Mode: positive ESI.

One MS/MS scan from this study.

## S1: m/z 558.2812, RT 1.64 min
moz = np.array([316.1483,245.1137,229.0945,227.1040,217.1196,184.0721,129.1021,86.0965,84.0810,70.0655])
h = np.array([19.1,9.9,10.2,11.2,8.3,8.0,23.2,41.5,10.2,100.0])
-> Small ions: 86.0965 C5H12N+, 84.0810 C5H10N+, 70.0655 C4H8N+. Commonly read as 70.0655 (proline immonium), though other structures fit.
